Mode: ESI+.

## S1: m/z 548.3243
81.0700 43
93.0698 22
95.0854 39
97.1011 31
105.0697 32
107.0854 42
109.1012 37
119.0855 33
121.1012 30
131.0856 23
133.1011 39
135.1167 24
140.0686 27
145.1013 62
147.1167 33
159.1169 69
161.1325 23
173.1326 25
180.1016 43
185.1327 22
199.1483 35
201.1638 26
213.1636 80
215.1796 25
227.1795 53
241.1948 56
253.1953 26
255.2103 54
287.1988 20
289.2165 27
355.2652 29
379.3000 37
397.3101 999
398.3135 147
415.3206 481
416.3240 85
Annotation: C27H50NO8S+; most likely C27H46O8S as [M+NH4]+. No structure assigned. RT 302 s.

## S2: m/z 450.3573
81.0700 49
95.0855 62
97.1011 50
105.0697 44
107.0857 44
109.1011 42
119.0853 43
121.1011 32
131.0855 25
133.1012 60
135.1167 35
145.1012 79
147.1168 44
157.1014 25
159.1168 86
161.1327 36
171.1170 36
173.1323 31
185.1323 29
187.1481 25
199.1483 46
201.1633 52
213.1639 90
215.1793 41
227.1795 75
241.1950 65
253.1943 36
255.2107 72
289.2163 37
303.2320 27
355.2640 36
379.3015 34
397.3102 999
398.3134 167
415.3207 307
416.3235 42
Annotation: C27H48NO4+; most likely C27H44O4 as [M+NH4]+. No structure assigned. Likely class: Steroids and steroid derivatives. RT 302 s.
Chance of each structure for C27H44O4 [M+NH4]+: 3beta,7alpha-Dihydroxy-5-cholestenoate, CC(CCCC(C)C1CCC2C3C(O)C=C4CC(O)CCC4(C)C3CCC12C)C(=O)O (17%); CC(CCCC(C)C1CCC2C3=CCC4CC(O)CCC4(C)C3CC(O)C21C)C(=O)O (in silico) (3%); other (80%)
Peak assignments: 415.3207 = C27H43O3+ (loss of H2O + NH3); 397.3102 = C27H41O2+ (loss of 2 H2O + NH3); 241.1950 = C18H25+; 227.1795 = C17H23+; 215.1793 = C16H23+; 213.1639 = C16H21+; 201.1633 = C15H21+; 199.1483 = C15H19+; 159.1168 = C12H15+; 147.1168 = C11H15+; 145.1012 = C11H13+; 133.1012 = C10H13+; 119.0853 = C9H11+; 109.1011 = C8H13+; 107.0857 = C8H11+; 105.0697 = C8H9+; 97.1011 = C7H13+; 95.0855 = C7H11+; 81.0700 = C6H9+

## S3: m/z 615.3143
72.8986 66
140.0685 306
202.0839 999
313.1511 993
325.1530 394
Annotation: Likely Urobilinogen, CCC1=C(C)C(Cc2[nH]c(Cc3[nH]c(CC4NC(=O)C(C)=C4CC)c(C)c3CCC(=O)O)c(CCC(=O)O)c2C)NC1=O (C33H44N4O6, [M+Na]+). Likely class: Tetrapyrroles and derivatives. RT 305 s.
Chance of each structure for C33H44N4O6 [M+Na]+: Urobilinogen, CCC1=C(C)C(Cc2[nH]c(Cc3[nH]c(CC4NC(=O)C(C)=C4CC)c(C)c3CCC(=O)O)c(CCC(=O)O)c2C)NC1=O (72%); CCC1=C(C)C(Cc2[nH]c(Cc3[nH]c(CC4NC(=O)C(CC)=C4C)c(C)c3CCC(=O)O)c(CCC(=O)O)c2C)NC1=O (8%); other (20%)
Peak assignments: 325.1530 = C17H22N2NaO3+; 202.0839 = C10H13NNaO2+; 140.0685 = C5H11NNaO2+

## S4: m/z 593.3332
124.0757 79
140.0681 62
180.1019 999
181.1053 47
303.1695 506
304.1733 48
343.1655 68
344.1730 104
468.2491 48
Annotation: [M+H]+ of C33H44N4O6; best candidate, uncertain: Urobilinogen, CCC1=C(C)C(Cc2[nH]c(Cc3[nH]c(CC4NC(=O)C(C)=C4CC)c(C)c3CCC(=O)O)c(CCC(=O)O)c2C)NC1=O. Likely class: Tetrapyrroles and derivatives. RT 305 s.
Chance of each structure for C33H44N4O6 [M+H]+: Urobilinogen, CCC1=C(C)C(Cc2[nH]c(Cc3[nH]c(CC4NC(=O)C(C)=C4CC)c(C)c3CCC(=O)O)c(CCC(=O)O)c2C)NC1=O (70%); CCC1=C(C)C(Cc2[nH]c(Cc3[nH]c(CC4NC(=O)C(CC)=C4C)c(C)c3CCC(=O)O)c(CCC(=O)O)c2C)NC1=O (6%); other (24%)
Peak assignments: 468.2491 = C26H34N3O5+; 344.1730 = C19H24N2O4+•; 343.1655 = C19H23N2O4+; 303.1695 = C17H23N2O3+; 180.1019 = C10H14NO2+; 124.0757 = C7H10NO+

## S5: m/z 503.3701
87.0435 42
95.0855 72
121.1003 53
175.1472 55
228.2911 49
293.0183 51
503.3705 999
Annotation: Best ion formula, uncertain: C29H52NaO5+. This ion alone may not settle the call. RT 307 s.
Peak assignments: 503.3705 = C29H52NaO5+ (precursor); 175.1472 = C13H19+; 121.1003 = C9H13+; 95.0855 = C7H11+; 87.0435 = C4H7O2+

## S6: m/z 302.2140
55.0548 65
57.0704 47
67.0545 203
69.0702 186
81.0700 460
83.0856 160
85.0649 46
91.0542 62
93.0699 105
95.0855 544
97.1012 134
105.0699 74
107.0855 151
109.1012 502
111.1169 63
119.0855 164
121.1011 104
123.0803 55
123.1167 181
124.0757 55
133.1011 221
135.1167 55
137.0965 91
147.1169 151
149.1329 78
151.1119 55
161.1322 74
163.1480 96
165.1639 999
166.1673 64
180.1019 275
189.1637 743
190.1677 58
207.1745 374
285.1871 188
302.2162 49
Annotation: Best ion formula, uncertain: C16H32NO2S+. RT 309 s.
Peak assignments: 302.2162 = C16H32NO2S+ (precursor); 285.1871 = C16H29O2S+ (loss of NH3); 207.1745 = C14H23O+ (loss of C2H9NOS); 189.1637 = C14H21+; 165.1639 = C12H21+; 163.1480 = C12H19+; 161.1322 = C12H17+; 151.1119 = C10H15O+; 149.1329 = C11H17+; 147.1169 = C11H15+; 137.0965 = C9H13O+; 135.1167 = C10H15+; 133.1011 = C10H13+; 124.0757 = C7H10NO+; 123.1167 = C9H15+; 123.0803 = C8H11O+; 121.1011 = C9H13+; 119.0855 = C9H11+; 111.1169 = C8H15+; 109.1012 = C8H13+; 107.0855 = C8H11+; 105.0699 = C8H9+; 97.1012 = C7H13+; 95.0855 = C7H11+; 93.0699 = C7H9+; 91.0542 = C7H7+; 85.0649 = C5H9O+; 83.0856 = C6H11+; 81.0700 = C6H9+; 69.0702 = C5H9+; 67.0545 = C5H7+; 57.0704 = C4H9+; 55.0548 = C4H7+

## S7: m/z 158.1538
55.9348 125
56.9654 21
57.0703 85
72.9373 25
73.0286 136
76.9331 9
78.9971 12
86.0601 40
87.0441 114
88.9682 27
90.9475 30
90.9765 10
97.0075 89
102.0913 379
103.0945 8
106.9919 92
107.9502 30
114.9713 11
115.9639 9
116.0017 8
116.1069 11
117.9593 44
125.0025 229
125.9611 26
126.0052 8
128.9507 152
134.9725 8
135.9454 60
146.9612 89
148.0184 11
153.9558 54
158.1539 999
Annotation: C9H20NO+; most likely C9H19NO as [M+H]+. No structure assigned. RT 311 s.

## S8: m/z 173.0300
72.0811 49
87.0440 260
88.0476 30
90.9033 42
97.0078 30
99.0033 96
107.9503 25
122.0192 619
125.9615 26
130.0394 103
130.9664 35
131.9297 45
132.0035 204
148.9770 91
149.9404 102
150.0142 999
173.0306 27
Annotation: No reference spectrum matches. No formula scored well. RT 312 s.

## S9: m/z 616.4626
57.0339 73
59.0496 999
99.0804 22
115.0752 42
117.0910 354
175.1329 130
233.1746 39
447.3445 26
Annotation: Likely PPG (10), CC(O)COC(C)COC(C)COC(C)COC(C)COC(C)COC(C)COC(C)COC(C)COC(C)CO (C30H62O11, [M+NH4]+). RT 314 s.
Chance of each structure for C30H62O11 [M+NH4]+: PPG (10), CC(O)COC(C)COC(C)COC(C)COC(C)COC(C)COC(C)COC(C)COC(C)COC(C)CO (81%); CC(O)COC(C)COC(C)COC(C)COC(C)COCC(C)OCC(C)OCC(C)OCC(C)OCC(C)O (6%); other (13%)
Peak assignments: 175.1329 = C9H19O3+; 117.0910 = C6H13O2+; 115.0752 = C6H11O2+; 59.0496 = C3H7O+; 57.0339 = C3H5O+

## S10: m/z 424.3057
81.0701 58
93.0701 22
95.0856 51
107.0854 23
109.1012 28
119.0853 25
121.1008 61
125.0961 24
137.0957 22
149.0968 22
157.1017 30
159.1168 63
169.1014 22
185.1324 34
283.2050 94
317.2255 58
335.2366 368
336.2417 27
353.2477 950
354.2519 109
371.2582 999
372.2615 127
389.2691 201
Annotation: [M+NH4]+ of C24H38O5; probably CC(CCC(=O)O)C1CCC2C3C(=O)C(O)C4CC(O)CCC4(C)C3CCC12C or a near isomer. Likely class: Steroids and steroid derivatives. RT 315 s.
Chance of each structure for C24H38O5 [M+NH4]+: CC(CCC(=O)O)C1CCC2C3C(=O)C(O)C4CC(O)CCC4(C)C3CCC12C (14%); other (86%)
Peak assignments: 389.2691 = C24H37O4+ (loss of H2O + NH3); 371.2582 = C24H35O3+ (loss of 2 H2O + NH3); 353.2477 = C24H33O2+ (loss of H9NO3); 335.2366 = C24H31O+ (loss of H11NO4); 159.1168 = C12H15+; 121.1008 = C9H13+; 95.0856 = C7H11+; 81.0701 = C6H9+

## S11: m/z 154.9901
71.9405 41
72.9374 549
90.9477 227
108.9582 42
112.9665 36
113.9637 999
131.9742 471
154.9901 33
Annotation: Likely inorganic or metal-containing ion. RT 318 s.

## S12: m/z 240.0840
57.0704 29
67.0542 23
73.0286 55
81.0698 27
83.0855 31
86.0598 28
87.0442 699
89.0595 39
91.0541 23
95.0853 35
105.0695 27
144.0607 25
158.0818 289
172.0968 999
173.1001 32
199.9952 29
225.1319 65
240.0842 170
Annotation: Best ion formula, uncertain: C9H15NNaO5+. This ion alone may not settle the call. RT 319 s.
Peak assignments: 240.0842 = C9H15NNaO5+ (precursor); 172.0968 = C8H14NO3+ (loss of CHNaO2); 158.0818 = C7H12NO3+ (loss of C2H3NaO2); 87.0442 = C4H7O2+; 73.0286 = C3H5O2+

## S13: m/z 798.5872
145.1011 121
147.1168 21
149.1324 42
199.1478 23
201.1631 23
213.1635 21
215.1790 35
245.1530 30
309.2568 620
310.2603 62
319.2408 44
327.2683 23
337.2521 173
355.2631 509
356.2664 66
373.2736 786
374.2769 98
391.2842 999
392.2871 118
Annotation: [2M+NH4]+ of C24H38O4; probably 12-Ketolithocholic acid, CC(CCC(=O)O)C1CCC2C3CCC4CC(O)CCC4(C)C3CC(=O)C12C or a near isomer. This ion alone may not settle the call. RT 326 s.
Peak assignments: 391.2842 = C24H39O4+; 373.2736 = C24H37O3+; 355.2631 = C24H35O2+; 337.2521 = C24H33O+; 319.2408 = C24H31+; 309.2568 = C23H33+; 149.1324 = C11H17+; 145.1011 = C11H13+

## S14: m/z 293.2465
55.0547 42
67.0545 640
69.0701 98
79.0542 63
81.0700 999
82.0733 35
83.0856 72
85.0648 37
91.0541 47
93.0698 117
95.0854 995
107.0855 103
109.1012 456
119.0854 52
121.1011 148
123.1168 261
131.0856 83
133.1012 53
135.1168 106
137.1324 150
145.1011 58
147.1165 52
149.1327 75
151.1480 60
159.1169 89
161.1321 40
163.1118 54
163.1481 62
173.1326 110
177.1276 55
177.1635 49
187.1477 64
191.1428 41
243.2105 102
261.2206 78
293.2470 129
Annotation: A weak lead: FA 18:3 methyl ester, C19H32O2, [M+H]+. RT 327 s.
Peak assignments: 293.2470 = C19H33O2+ (precursor); 261.2206 = C18H29O+ (loss of CH4O); 243.2105 = C18H27+ (loss of CH6O2); 191.1428 = C13H19O+; 177.1635 = C13H21+; 177.1276 = C12H17O+; 163.1481 = C12H19+; 163.1118 = C11H15O+; 161.1321 = C12H17+; 159.1169 = C12H15+; 151.1480 = C11H19+; 149.1327 = C11H17+; 147.1165 = C11H15+; 145.1011 = C11H13+; 137.1324 = C10H17+; 135.1168 = C10H15+; 133.1012 = C10H13+; 131.0856 = C10H11+; 123.1168 = C9H15+; 121.1011 = C9H13+; 119.0854 = C9H11+; 109.1012 = C8H13+; 107.0855 = C8H11+; 95.0854 = C7H11+; 93.0698 = C7H9+; 91.0541 = C7H7+; 83.0856 = C6H11+; 81.0700 = C6H9+; 79.0542 = C6H7+; 69.0701 = C5H9+; 67.0545 = C5H7+; 55.0547 = C4H7+

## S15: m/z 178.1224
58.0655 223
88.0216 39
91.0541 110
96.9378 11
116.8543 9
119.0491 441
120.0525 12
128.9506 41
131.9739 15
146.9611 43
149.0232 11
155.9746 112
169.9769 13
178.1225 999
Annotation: C11H16NO+; most likely C11H16NO as [M]+. No structure assigned. A better scan would help confirm this. RT 329 s.
Chance of each structure for C11H16NO [M]+: (2-formylphenyl)methyl-trimethylazanium, C[N+](C)(C)Cc1ccccc1C=O (31%); trimethyl(phenacyl)azanium, C[N+](C)(C)CC(=O)c1ccccc1 (12%); (3-formylphenyl)methyl-trimethylazanium, C[N+](C)(C)Cc1cccc(C=O)c1 (11%); (4-formylphenyl)methyl-trimethylazanium, C[N+](C)(C)Cc1ccc(C=O)cc1 (9%); other (37%)
Peak assignments: 178.1225 = C11H16NO+ (precursor); 119.0491 = C8H7O+ (loss of C3H9N); 91.0541 = C7H7+ (loss of C4H9NO); 58.0655 = C3H8N+

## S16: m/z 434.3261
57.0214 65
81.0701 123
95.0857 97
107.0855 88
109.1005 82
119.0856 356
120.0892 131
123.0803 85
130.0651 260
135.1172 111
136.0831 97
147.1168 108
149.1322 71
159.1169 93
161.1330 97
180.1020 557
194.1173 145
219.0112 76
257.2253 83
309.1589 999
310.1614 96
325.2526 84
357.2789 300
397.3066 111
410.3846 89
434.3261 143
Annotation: Best ion formula, uncertain: C26H44NO4+. This ion alone may not settle the call. RT 329 s.
Peak assignments: 434.3261 = C26H44NO4+ (precursor); 357.2789 = C24H37O2+ (loss of C2H7NO2); 325.2526 = C23H33O+; 194.1173 = C11H16NO2+; 180.1020 = C10H14NO2+; 161.1330 = C12H17+; 159.1169 = C12H15+; 149.1322 = C11H17+; 147.1168 = C11H15+; 135.1172 = C10H15+; 130.0651 = C9H8N+; 123.0803 = C8H11O+; 119.0856 = C9H11+; 109.1005 = C8H13+; 107.0855 = C8H11+; 95.0857 = C7H11+; 81.0701 = C6H9+

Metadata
Organism or sample type: Mus musculus
Instrument: Q Exactive
Preparation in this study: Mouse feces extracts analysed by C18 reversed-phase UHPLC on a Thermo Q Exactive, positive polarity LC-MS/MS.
Run details: material: feces; genotype: wild type; medium: high-fat diet
Data set: SEED - Fpr1
Tags: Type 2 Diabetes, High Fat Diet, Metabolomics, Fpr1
